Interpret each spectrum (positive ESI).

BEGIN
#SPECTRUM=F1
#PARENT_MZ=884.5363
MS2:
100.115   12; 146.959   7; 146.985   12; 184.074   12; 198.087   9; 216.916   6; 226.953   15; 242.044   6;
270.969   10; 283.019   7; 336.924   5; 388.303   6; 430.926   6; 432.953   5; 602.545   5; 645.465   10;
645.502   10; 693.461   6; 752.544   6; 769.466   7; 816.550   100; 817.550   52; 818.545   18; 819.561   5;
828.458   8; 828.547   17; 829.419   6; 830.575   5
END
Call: Best ion formula, uncertain: C48H80NNaO10P+. This ion alone may not settle the call. (p = 0.57). RT 10.4 min.
Peaks:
- m/z 388.303 C21H42NO5+

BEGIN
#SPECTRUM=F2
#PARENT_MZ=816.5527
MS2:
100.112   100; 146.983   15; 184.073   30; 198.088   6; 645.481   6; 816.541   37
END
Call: Best ion formula, uncertain: C47H79NO8P+. This scan alone may not settle the call. (p = 0.70). RT 10.4 min.
Peaks:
- m/z 198.088 C6H17NO4P+
- m/z 100.112 C6H14N+

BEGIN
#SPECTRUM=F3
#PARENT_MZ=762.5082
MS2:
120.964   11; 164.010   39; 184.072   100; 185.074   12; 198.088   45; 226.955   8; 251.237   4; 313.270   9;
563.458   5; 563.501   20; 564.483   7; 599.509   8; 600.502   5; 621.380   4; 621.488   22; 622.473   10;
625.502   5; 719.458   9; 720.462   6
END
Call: Best ion formula, uncertain: C43H73NO8P+. (p = 0.59). RT 10.5 min.
Peaks:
- m/z 720.462 C40H67NO8P+ loss of C3H6
- m/z 719.458 C41H68O8P+ loss of C2H5N
- m/z 621.488 C41H65O4+
- m/z 563.501 C36H67O4+
- m/z 251.237 C17H31O+
- m/z 198.088 C6H17NO4P+
- m/z 164.010 C4H7NO4P+

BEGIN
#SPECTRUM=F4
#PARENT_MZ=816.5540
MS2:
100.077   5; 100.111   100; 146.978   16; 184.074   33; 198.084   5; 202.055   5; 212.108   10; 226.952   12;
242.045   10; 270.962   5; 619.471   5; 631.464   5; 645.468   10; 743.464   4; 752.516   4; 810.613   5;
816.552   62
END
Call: Best ion formula, uncertain: C47H79NO8P+. This scan alone may not settle the call. (p = 0.56). RT 10.6 min.
Peaks:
- m/z 816.552 C47H79NO8P+ (precursor)
- m/z 752.516 C42H75NO8P+ loss of C5H4
- m/z 743.464 C43H68O8P+ loss of C4H11N
- m/z 631.464 C35H68O7P+
- m/z 242.045 C13H8NO4+
- m/z 212.108 C14H14NO+
- m/z 100.111 C6H14N+
- m/z 100.077 C5H10NO+

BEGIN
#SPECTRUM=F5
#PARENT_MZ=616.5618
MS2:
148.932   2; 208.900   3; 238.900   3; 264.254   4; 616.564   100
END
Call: Best ion formula, uncertain: C40H74NO3+. This scan alone may not settle the call. RT 10.6 min.

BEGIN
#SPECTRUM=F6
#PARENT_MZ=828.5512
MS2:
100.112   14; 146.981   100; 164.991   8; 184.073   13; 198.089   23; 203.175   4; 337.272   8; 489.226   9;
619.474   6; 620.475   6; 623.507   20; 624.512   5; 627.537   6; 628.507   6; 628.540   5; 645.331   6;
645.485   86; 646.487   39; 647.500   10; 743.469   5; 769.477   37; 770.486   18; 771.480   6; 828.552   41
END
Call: Ion formula C46H80NNaO8P+; adduct and structure open. Class: Glycerophospholipids. This scan alone may not settle the call. (p = 0.94). RT 10.9 min.
Peaks:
- m/z 828.552 C46H80NNaO8P+ (precursor)
- m/z 770.486 C43H72NaO8P+•
- m/z 769.477 C43H71NaO8P+ loss of C3H9N
- m/z 619.474 C41H63O4+
- m/z 164.991 C2H7NaO5P+
- m/z 100.112 C6H14N+

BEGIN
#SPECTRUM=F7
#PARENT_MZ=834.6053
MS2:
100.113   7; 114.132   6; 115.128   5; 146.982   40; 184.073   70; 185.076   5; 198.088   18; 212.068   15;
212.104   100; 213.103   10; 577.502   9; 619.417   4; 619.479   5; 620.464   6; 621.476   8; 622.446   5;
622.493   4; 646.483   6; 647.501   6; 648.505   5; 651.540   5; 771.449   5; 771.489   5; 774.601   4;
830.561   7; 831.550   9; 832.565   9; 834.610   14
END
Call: Probably PC 40:6, C48H84NO8P, as [M+H]+. This scan alone may not settle the call. (p = 0.72). RT 11.0 min.
Peaks:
- m/z 647.501 C36H72O7P+
- m/z 646.483 C35H69NO7P+
- m/z 622.493 C37H69NO4P+
- m/z 622.446 C32H65NO8P+
- m/z 620.464 C33H67NO7P+
- m/z 212.104 C7H19NO4P+
- m/z 212.068 C6H15NO5P+
- m/z 198.088 C6H17NO4P+

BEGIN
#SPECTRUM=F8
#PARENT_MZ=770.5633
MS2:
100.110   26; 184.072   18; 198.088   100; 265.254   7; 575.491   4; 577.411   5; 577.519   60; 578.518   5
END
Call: Best ion formula, uncertain: C43H81NO8P+. RT 11.1 min.
Peaks:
- m/z 577.519 C37H69O4+
- m/z 198.088 C6H17NO4P+

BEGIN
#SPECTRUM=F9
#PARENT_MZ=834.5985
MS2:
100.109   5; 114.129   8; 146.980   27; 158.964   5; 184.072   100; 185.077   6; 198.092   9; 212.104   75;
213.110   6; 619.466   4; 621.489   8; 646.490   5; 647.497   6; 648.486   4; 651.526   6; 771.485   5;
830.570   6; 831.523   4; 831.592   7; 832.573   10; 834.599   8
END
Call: Likely formula C48H84NO8P ([M+H]+, ion C48H85NO8P+). Class: Glycerophospholipids. (p = 0.84). RT 11.1 min.
Peaks:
- m/z 834.599 C48H85NO8P+ (precursor)
- m/z 647.497 C36H72O7P+
- m/z 619.466 C34H68O7P+
- m/z 213.110 C11H17O4+
- m/z 212.104 C7H19NO4P+
- m/z 198.092 C13H12NO+

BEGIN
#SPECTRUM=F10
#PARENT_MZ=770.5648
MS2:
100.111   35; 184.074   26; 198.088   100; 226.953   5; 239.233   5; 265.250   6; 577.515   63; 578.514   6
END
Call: Best ion formula, uncertain: C43H81NO8P+. RT 11.1 min.
Peaks:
- m/z 578.514 C36H68NO4+
- m/z 577.515 C37H69O4+
- m/z 265.250 C18H33O+
- m/z 198.088 C6H17NO4P+
- m/z 100.111 C6H14N+

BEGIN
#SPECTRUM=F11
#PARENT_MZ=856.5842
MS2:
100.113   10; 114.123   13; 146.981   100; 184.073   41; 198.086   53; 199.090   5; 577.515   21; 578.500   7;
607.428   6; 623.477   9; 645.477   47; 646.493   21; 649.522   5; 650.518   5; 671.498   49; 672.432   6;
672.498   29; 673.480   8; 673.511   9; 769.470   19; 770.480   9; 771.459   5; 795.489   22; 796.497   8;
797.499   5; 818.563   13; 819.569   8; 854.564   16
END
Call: Probably PC 40:6, C48H84NO8P, as [M+Na]+. This ion alone may not settle the call. (p = 0.75). RT 11.2 min.

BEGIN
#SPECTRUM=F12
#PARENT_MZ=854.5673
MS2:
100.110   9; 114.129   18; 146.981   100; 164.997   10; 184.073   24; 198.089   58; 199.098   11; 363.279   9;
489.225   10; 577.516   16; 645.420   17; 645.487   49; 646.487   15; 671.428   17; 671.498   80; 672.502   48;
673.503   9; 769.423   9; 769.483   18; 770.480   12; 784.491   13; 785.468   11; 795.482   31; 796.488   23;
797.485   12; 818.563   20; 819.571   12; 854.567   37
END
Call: Best ion formula, uncertain: C48H82NNaO8P+. (p = 0.59). RT 11.2 min.
Peaks:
- m/z 854.567 C48H82NNaO8P+ (precursor)
- m/z 796.488 C44H72NNaO8P+ loss of C4H10
- m/z 784.491 C43H72NNaO8P+ loss of C5H10
- m/z 770.480 C43H72NaO8P+•

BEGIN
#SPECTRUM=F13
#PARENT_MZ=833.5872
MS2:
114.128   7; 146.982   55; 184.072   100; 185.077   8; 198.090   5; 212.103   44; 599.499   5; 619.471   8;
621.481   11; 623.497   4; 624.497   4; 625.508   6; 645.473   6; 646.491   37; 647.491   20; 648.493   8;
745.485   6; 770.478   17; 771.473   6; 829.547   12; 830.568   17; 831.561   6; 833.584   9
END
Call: Best ion formula, uncertain: C46H84NNaO8P+. The selected precursor is its M+1 isotope peak. (p = 0.61). RT 11.3 min.

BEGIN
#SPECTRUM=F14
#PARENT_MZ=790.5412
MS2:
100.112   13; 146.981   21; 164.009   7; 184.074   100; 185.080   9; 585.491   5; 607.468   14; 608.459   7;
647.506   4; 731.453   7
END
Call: Best ion formula, uncertain: C45H77NO8P+. This scan alone may not settle the call. (p = 0.71). RT 11.3 min.
Peaks:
- m/z 647.506 C43H67O4+
- m/z 185.080 C9H13O4+
- m/z 100.112 C6H14N+

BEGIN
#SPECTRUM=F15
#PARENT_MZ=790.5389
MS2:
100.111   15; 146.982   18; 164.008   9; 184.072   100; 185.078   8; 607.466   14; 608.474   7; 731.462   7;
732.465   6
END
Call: Best ion formula, uncertain: C45H77NO8P+. This scan alone may not settle the call. (p = 0.71). RT 11.3 min.
Peaks:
- m/z 731.462 C42H68O8P+ loss of C3H9N
- m/z 100.111 C6H14N+

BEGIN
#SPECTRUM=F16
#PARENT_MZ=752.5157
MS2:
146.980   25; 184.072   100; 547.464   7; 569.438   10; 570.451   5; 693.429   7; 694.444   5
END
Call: Probably PC 34:5, C42H74NO8P, as [M+H]+. (p = 0.76). RT 11.4 min.
Peaks:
- m/z 694.444 C38H65NO8P+ loss of C4H10

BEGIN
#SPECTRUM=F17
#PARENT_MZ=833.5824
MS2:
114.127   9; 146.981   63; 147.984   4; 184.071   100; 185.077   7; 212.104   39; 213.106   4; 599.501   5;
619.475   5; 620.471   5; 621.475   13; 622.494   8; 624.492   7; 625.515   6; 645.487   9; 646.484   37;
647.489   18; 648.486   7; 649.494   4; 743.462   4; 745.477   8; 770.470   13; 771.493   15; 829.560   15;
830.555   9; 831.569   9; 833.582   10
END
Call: A weak lead: PC 40:7, C48H82NO8P, [M+H]+. The selected precursor is its M+1 isotope peak. (p = 0.60). RT 11.4 min.

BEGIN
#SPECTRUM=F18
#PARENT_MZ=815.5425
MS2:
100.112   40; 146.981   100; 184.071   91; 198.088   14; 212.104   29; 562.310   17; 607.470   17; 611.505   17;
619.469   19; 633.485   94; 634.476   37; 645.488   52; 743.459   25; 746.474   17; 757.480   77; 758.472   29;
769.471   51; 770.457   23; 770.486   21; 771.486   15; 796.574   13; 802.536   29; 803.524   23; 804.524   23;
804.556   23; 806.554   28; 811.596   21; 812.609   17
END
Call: Precursor loses C2H7N to 770.486. Fragments with one fitting formula: 100.112 C6H14N+. RT 11.4 min.

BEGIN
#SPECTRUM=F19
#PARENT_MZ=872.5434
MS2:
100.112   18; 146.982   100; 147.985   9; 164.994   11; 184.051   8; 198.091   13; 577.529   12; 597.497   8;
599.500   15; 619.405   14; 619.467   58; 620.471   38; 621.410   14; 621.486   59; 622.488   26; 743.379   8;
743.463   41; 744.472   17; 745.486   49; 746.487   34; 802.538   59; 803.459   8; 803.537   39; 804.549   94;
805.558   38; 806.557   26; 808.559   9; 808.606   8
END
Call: Best ion formula, uncertain: C47H80NNaO10P+. This ion alone may not settle the call. (p = 0.55). RT 11.5 min.
Peaks:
- m/z 805.558 C46H80NO8P+•
- m/z 803.537 C44H79NNaO8P+•
- m/z 619.405 C34H61NaO6P+
- m/z 198.091 C13H12NO+
- m/z 100.112 C6H14N+

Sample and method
Source given for the study: animalia
Acquired on: maXis
Preparation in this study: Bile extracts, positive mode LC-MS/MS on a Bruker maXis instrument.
Material: bile
Method: positive mode LC-MS/MS, maXis
Study: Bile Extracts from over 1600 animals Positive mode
